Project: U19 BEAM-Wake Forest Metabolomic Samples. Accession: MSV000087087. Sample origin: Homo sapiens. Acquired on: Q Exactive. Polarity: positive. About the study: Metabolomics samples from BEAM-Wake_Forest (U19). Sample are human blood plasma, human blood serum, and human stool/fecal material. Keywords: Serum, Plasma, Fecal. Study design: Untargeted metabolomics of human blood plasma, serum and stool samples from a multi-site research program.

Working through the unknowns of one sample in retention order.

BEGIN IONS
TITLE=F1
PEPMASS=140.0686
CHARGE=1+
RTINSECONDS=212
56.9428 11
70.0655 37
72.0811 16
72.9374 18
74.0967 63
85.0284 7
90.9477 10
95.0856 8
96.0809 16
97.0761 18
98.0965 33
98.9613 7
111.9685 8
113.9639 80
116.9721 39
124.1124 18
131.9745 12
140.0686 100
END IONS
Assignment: Small ions: 85.0284 C4H5O2+, 72.0811 C4H10N+, 70.0655 C4H8N+. Possible markers: 70.0655 (proline immonium).

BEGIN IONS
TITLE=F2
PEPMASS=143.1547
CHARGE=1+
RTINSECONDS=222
70.0129 16
72.0811 28 C4H10N+ (loss of C4H9N)
79.0181 30
84.9599 44
85.0286 15
85.0762 10 C4H9N2+ (loss of C4H10)
88.0233 9
98.0965 13 C6H12N+ (loss of C2H7N)
99.0442 14
100.1122 52 C6H14N+ (loss of C2H5N)
102.0131 8
103.9557 6
114.1154 100
115.1189 6
120.0239 36
121.9665 24
122.0196 8
143.1547 16 C8H19N2+ precursor
END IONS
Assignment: Likely formula C8H18N2 ([M+H]+, ion C8H19N2+). Confidence 0.84.

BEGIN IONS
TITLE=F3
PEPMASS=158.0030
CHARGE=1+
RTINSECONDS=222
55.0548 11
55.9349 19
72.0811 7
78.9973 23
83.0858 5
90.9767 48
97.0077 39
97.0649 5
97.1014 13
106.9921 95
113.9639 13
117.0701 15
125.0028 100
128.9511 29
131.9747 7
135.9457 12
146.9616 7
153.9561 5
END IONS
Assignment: Not annotated.

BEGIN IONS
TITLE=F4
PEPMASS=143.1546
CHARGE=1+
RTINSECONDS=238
70.0130 7
72.0811 37 C4H10N+ (loss of C4H9N)
79.0181 29
84.9599 34
85.0285 12
85.0762 11 C4H9N2+ (loss of C4H10)
88.0232 8
98.0602 8
98.0966 15 C6H12N+ (loss of C2H7N)
99.0441 7
100.1122 62 C6H14N+ (loss of C2H5N)
103.9557 8
114.1154 100
115.1187 8
120.0239 24
121.9664 25
122.0196 8
143.1547 20 C8H19N2+ precursor
END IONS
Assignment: Likely formula C8H18N2 ([M+H]+, ion C8H19N2+). Confidence 0.84.

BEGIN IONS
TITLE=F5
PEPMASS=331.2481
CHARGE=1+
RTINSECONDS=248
67.0546 26 C5H7+
69.0702 37 C5H9+
81.0701 22 C6H9+
85.1014 30 C6H13+
93.0699 22 C7H9+
95.0856 48 C7H11+
97.0651 29 C6H9O+
109.1013 22 C8H13+
113.0964 38 C7H13O+
121.1012 31 C9H13+
128.9539 96
139.1120 21 C9H15O+
147.1168 22 C11H15+
185.1179 33 C10H17O3+
189.1127 22 C9H17O4+
277.2166 65 C18H29O2+ (loss of 3 H2O)
295.2269 100 C18H31O3+ (loss of 2 H2O)
315.2172 24 C17H31O5+ (loss of CH4)
END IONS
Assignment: Ion formula probably C18H35O5+. Confidence 0.88.

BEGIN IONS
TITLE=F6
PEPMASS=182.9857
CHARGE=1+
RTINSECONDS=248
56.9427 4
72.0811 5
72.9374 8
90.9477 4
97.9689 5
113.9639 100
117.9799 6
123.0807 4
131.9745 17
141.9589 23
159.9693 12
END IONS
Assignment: Reads as inorganic or metal-containing ion. Confidence 0.80.

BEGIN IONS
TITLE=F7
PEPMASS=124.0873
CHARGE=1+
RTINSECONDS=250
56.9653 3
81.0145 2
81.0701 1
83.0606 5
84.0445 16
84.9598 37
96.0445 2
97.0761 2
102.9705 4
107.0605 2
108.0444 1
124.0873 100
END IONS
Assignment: Ion formula probably C6H10N3+. This spectrum alone may not be enough to confirm it.

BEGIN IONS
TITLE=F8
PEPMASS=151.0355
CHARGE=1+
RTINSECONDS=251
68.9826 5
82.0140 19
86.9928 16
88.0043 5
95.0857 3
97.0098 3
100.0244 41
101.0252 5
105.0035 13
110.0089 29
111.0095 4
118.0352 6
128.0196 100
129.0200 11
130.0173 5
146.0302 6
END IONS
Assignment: Likely magnesium adduct ion: MgC5H7N2O2+. Confidence 0.79.

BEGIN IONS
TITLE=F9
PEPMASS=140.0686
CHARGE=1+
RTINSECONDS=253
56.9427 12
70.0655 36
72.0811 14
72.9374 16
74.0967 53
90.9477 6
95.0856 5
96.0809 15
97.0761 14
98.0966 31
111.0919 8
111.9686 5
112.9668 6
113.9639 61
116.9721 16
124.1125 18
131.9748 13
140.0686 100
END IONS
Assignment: Small ions: 72.0811 C4H10N+, 70.0655 C4H8N+. Possible markers: 70.0655 (proline immonium).

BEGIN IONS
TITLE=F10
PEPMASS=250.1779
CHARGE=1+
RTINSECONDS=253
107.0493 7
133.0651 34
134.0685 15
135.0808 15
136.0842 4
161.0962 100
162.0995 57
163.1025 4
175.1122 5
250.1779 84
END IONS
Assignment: Composition C13H25NNaO2+; not identified further. Another ion of the same compound would help confirm this. Much of the strong signal is not assigned to this ion.

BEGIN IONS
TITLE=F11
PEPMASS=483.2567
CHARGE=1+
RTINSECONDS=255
59.0496 32 C3H7O+
64.0551 5
64.9778 10
78.9325 5
89.0598 48 C4H9O2+
90.9767 8
91.8873 6
91.8898 9
101.0599 10 C5H9O2+
103.0757 7 C5H11O2+
133.0864 18 C6H13O3+
142.9391 7
164.9205 9
171.0417 6
179.8697 6
211.0702 7
305.2198 6
483.2571 100 C23H40NaO9+ precursor
END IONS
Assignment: Likely formula C23H40O9 ([M+Na]+, ion C23H40NaO9+). Another ion of the same compound would help confirm this. Confidence 0.86.

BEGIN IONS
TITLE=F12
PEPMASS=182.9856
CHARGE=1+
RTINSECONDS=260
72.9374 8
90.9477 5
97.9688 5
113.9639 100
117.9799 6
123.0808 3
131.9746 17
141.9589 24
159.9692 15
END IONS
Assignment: Reads as inorganic or metal-containing ion. Confidence 0.80.

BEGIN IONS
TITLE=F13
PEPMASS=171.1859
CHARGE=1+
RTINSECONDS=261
69.0702 6 C5H9+
72.0447 9
72.0811 10 C4H10N+ (loss of C6H13N)
88.9526 9
89.0710 12
100.1122 89 C6H14N+ (loss of C4H9N)
101.1155 7
111.0806 9
113.1075 25 C6H13N2+ (loss of C4H10)
122.0193 7
125.0964 8
128.1436 8 C8H18N+ (loss of C2H5N)
130.9668 10
142.1467 100
143.1500 9
148.9774 10
150.0142 12
171.1859 21 C10H23N2+ precursor
END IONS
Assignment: Likely formula C10H22N2 ([M+H]+, ion C10H23N2+). Confidence 0.87.
Candidates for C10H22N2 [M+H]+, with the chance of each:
  N,N,N',N'-tetraethylethene-1,2-diamine, CCN(C=CN(CC)CC)CC 0.17
  none of these 0.83

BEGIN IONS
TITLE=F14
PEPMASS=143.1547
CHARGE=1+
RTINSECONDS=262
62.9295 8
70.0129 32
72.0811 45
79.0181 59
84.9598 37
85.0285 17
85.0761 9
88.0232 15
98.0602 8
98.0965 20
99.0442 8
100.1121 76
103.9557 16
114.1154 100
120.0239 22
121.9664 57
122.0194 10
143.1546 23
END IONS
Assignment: Likely formula C8H18N2 ([M+H]+, ion C8H19N2+). Much of the strong signal is not assigned to this ion.

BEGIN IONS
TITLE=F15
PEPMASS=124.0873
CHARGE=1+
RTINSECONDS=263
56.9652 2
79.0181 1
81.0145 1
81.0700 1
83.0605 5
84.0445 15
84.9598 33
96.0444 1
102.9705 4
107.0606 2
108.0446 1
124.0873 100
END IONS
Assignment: Ion formula probably C6H10N3+. This spectrum alone may not be enough to confirm it.
